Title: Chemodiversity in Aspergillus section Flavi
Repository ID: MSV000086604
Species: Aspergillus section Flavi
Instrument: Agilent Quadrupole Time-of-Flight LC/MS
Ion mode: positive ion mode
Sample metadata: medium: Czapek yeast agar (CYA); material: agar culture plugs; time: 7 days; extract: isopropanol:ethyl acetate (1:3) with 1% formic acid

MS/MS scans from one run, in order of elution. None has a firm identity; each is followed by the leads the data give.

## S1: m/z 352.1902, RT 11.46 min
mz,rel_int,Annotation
55.0536,57,C4H7+
67.0546,45,C5H7+
81.0692,257,C6H9+
105.0686,111,C8H9+
115.0566,152,
117.0570,139,C8H7N+•
120.0812,59,C8H10N+
128.0560,139,
130.0634,50,
144.0435,154,C9H6NO+
153.1819,54,
154.0630,109,C8H10O3+•
170.0595,81,C11H8NO+
171.0665,352,C11H9NO+•
179.0848,41,C14H11+
196.0758,67,C13H10NO+
198.0540,369,C12H8NO2+
199.0624,426,C12H9NO2+•
200.0692,55,C12H10NO2+
204.0913,60,
206.0958,58,C15H12N+
209.0844,43,
212.0703,83,C13H10NO2+
213.0792,231,C13H11NO2+•
216.0652,1000,C12H10NO3+
224.0726,87,
225.0770,37,
230.0826,142,
232.1136,96,
238.7524,40,
250.0860,62,C16H12NO2+
253.1063,104,
264.1028,144,C17H14NO2+ loss of C5H12O
278.1169,55,C18H16NO2+ loss of C4H10O
300.1353,40,C21H18NO+ loss of CH8O2
306.1466,93,C20H20NO2+ loss of C2H6O
Annotation?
Best ion formula, uncertain: C22H26NO3+. (p = 0.81)

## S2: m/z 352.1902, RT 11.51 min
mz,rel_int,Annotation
67.0542,301,C5H7+
91.0524,191,
98.0588,223,C5H8NO+
99.0569,275,
115.0534,59,C9H7+
119.0467,149,
138.0157,183,
141.0704,277,C11H9+
142.0651,330,C10H8N+
144.0443,139,C9H6NO+
144.0802,154,C10H10N+
153.0666,90,
169.0851,176,C9H13O3+
170.0590,421,C11H8NO+
171.0456,284,
171.0671,576,C11H9NO+•
178.8749,207,
183.0844,249,
183.0980,199,
185.0808,65,
198.0537,546,C12H8NO2+
199.0626,1000,C12H9NO2+•
200.0694,393,C12H10NO2+
211.1303,131,
212.0701,979,C13H10NO2+
213.0784,170,C13H11NO2+•
214.0859,185,C13H12NO2+
216.0650,745,C12H10NO3+
217.0672,90,
225.0786,160,C14H11NO2+•
230.0814,153,C13H12NO3+
238.0865,258,C15H12NO2+
238.7482,89,
264.1018,190,C17H14NO2+ loss of C5H12O
286.2488,83,
292.1338,144,C19H18NO2+ loss of C3H8O
Which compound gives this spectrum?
Best ion formula, uncertain: C22H26NO3+. A better scan would help confirm this. (p = 0.89)

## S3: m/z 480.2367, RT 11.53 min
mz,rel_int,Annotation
108.0445,17,C6H6NO+
134.0603,10,C8H8NO+
136.0757,22,C8H10NO+
147.0442,32,C9H7O2+
161.0576,12,
176.0710,33,C10H10NO2+
177.0833,10,
238.1186,15,
260.1083,17,
268.1364,8,
329.1414,14,
330.1526,6,
331.1528,10,C19H23O5+
339.1587,7,
344.1631,31,C23H22NO2+
348.1521,9,
360.9070,6,
362.1713,31,C20H26O6+•
372.1598,175,
375.1393,22,
378.2017,6,
390.1701,145,C24H24NO4+ loss of C4H10O2
422.1959,98,C25H28NO5+ loss of C3H6O
422.9331,6,
423.1934,14,
430.1999,199,C27H28NO4+ loss of CH6O2
430.3127,7,
431.2035,15,
433.1855,11,
439.1842,16,
448.2107,195,C27H30NO5+ loss of CH4O
449.8929,9,
462.2251,6,
480.2371,1000,precursor
Identity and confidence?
Likely formula C28H33NO6 ([M+H]+, ion C28H34NO6+). (p = 0.73)

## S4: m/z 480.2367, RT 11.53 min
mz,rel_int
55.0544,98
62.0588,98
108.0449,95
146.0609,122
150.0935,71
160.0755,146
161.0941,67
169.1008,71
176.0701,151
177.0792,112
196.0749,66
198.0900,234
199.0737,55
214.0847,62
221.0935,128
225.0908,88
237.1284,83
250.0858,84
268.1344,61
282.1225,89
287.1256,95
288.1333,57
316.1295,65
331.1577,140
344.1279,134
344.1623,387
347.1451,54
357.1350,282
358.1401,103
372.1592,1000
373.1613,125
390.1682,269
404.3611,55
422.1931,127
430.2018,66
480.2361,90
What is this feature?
Best ion formula, uncertain: C28H34NO6+.

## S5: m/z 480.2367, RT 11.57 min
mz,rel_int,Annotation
62.0587,73,
134.0563,19,
150.0548,18,C8H8NO2+
156.0913,17,
160.0761,34,C10H10NO+
176.0687,29,
229.1233,50,C15H17O2+
231.0998,54,C14H15O3+
311.0552,33,C17H11O6+
339.2836,30,
344.1656,44,C23H22NO2+
353.1708,18,
356.1210,90,
364.9560,12,
368.1660,12,
372.1556,300,C21H24O6+•
390.1718,28,
405.1388,20,
405.1803,31,
406.1406,15,
422.1973,241,C25H28NO5+ loss of C3H6O
422.7632,14,
423.1971,32,
431.7630,11,
436.2491,51,C27H34NO4+ loss of CO2
448.2142,158,
478.2744,11,
480.2360,1000,precursor
Best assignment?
Best ion formula, uncertain: C28H34NO6+. (p = 0.65)

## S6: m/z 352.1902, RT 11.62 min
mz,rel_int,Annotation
55.0180,172,C3H3O+
55.0523,180,
67.0537,198,C5H7+
79.0530,154,C6H7+
81.0695,155,C6H9+
91.0543,80,C7H7+
95.0846,52,C7H11+
103.0523,75,
110.0583,67,
116.0476,153,
118.0639,136,C8H8N+
143.0488,103,C10H7O+
143.0860,40,C11H11+
157.0866,112,
165.0669,46,
168.0554,52,
170.0586,105,C11H8NO+
171.0440,83,C11H7O2+
171.0670,332,C11H9NO+•
178.0652,46,C13H8N+
198.0546,514,C12H8NO2+
199.0619,543,C12H9NO2+•
200.0666,99,
212.0715,218,C13H10NO2+
214.0840,74,
216.0381,30,
216.0646,1000,C12H10NO3+
218.8777,65,
224.0687,54,C14H10NO2+
225.0771,65,
230.0806,71,C13H12NO3+
238.0865,103,C15H12NO2+
252.0984,34,
260.1056,37,
278.1190,31,
Annotation?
Best ion formula, uncertain: C22H26NO3+. (p = 0.81)

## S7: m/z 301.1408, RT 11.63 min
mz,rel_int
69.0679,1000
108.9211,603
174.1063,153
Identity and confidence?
Best ion formula, uncertain: C16H22NaO4+. A better scan would help confirm this. Some main peaks are unassigned, so the spectrum may be mixed.

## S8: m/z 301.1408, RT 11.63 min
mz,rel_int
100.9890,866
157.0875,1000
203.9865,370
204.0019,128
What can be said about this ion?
Best ion formula, uncertain: C16H22NaO4+. A better scan would help confirm this. Some main peaks are unassigned, so the spectrum may be mixed.

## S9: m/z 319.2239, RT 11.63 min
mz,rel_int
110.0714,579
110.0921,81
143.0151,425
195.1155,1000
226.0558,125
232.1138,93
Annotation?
Composition C18H32NaO3+; not identified further. Another ion of the same compound would help confirm this. Some main peaks are unassigned, so the spectrum may be mixed.

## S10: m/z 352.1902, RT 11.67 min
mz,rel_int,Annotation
55.0535,93,C4H7+
67.0524,92,
81.0711,44,
91.0517,78,
95.0863,56,C7H11+
102.0475,52,
103.0556,96,
115.0550,63,C9H7+
121.0990,91,
130.0654,59,C9H8N+
142.0667,63,
144.0417,47,
150.0551,53,C8H8NO2+
170.0592,92,C11H8NO+
171.0664,162,C11H9NO+•
184.0363,63,
187.0625,55,
191.1445,103,
196.0759,70,C13H10NO+
198.0554,404,C12H8NO2+
199.0628,389,C12H9NO2+•
200.0703,150,C12H10NO2+
210.0881,74,
212.0712,200,C13H10NO2+
212.1111,102,
213.0747,83,
214.0896,59,
216.0656,1000,C12H10NO3+
224.0718,100,
226.0851,128,C14H12NO2+
226.2815,37,
230.0827,178,
238.0864,222,C15H12NO2+
254.0778,67,
274.1192,41,
334.1776,42,C22H24NO2+ loss of H2O
What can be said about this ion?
Best ion formula, uncertain: C22H26NO3+. (p = 0.81)

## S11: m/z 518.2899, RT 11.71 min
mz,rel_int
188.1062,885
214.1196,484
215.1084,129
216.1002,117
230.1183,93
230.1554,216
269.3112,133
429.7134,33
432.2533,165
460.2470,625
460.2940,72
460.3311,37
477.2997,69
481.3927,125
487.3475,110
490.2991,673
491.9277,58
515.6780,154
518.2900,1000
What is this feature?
Ranked ion formulas (unconfirmed): C29H44NO5S+ (score 0.10, explains 68%).

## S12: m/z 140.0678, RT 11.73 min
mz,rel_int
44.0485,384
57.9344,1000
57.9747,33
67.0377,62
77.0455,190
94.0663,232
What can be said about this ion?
Best ion formula, uncertain: C5H11NNaO2+. A better scan would help confirm this. Some main peaks are unassigned, so the spectrum may be mixed.

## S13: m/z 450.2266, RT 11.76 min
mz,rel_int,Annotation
128.0512,32,
134.0602,35,
146.0600,1000,C9H8NO+
161.0970,32,
202.0863,49,C12H12NO2+
215.1065,63,C14H15O2+
223.1134,44,
227.1055,111,C15H15O2+
229.1220,525,C15H17O2+
230.1253,48,
247.1323,183,C15H19O3+
287.1627,33,
374.1731,65,C24H24NO3+ loss of C3H8O2
392.1853,309,C24H26NO4+ loss of C3H6O
Which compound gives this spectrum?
Likely formula C27H31NO5 ([M+H]+, ion C27H32NO5+). (p = 0.84)

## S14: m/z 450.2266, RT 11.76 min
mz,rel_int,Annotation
55.0184,32,
55.0536,35,
91.0528,31,
101.0388,33,
105.0702,73,C8H9+
115.0540,36,
117.0684,38,
128.0487,197,C9H6N+
129.0509,36,
144.0797,190,C10H10N+
146.0599,1000,C9H8NO+
146.1059,41,
156.0915,59,
159.0792,34,
159.1159,81,C12H15+
160.0761,44,C10H10NO+
163.0744,52,C10H11O2+
171.0766,59,
171.1181,49,
174.0671,48,
175.0751,104,C11H11O2+
185.0990,37,
190.0909,38,
191.1044,40,
199.1120,81,C14H15O+
201.0910,50,C13H13O2+
203.1071,41,C13H15O2+
223.1088,40,
227.1048,48,C15H15O2+
229.1217,218,C15H17O2+
241.1228,70,C16H17O2+
242.1314,31,
338.9745,37,
Which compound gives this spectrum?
Best ion formula, uncertain: C27H32NO5+. (p = 0.54)

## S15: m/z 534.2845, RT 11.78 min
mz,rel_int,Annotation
134.0599,216,C8H8NO+
146.0605,136,C9H8NO+
159.0800,71,C11H11O+
160.0769,78,
161.0828,56,
176.1071,151,C11H14NO+
177.1148,185,
178.1227,141,C11H16NO+
188.1071,81,C12H14NO+
197.0957,54,C14H13O+
199.0755,54,C13H11O2+
202.1227,492,C13H16NO+
204.1371,63,C13H18NO+
213.0907,67,C14H13O2+
228.1381,93,C15H18NO+
229.1227,254,C15H17O2+
230.1178,277,C14H16NO2+
239.1064,81,C16H15O2+
253.1224,90,C17H17O2+
257.1160,66,C16H17O3+
266.1523,62,C18H20NO+
281.1170,240,C18H17O3+
283.1328,54,C18H19O3+
299.1279,123,C18H19O4+
301.1440,84,C18H21O4+
412.1906,93,
412.2279,385,C28H30NO2+
425.1992,222,
426.2068,66,
430.2385,240,C28H32NO3+
440.2224,1000,C29H30NO3+ loss of C3H10O3
458.2328,720,C29H32NO4+ loss of C3H8O2
476.2445,543,C29H34NO5+ loss of C3H6O
498.2648,113,C32H36NO4+ loss of 2 H2O
516.2749,91,C32H38NO5+ loss of H2O
534.2856,140,precursor
Which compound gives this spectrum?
Likely formula C32H39NO6 ([M+H]+, ion C32H40NO6+). (p = 0.81).
Candidates for C32H39NO6 [M+H]+, with the chance of each: C=CC(C)(C)c1ccc2c(c1)NC(=O)C1(C)C(CCC3(O)C4=CC(=O)C5OC4(CCC31C)OC5(C)C)CC2=O (in silico), p=0.11; C=CC(C)(C)c1ccc2c(c1)NC(=O)C1(C)C(CCC3(O)C4=CC(=O)C(C(C)(C)O)OC4=CCC31C)CC2=O (in silico), p=0.03; other, p=0.86
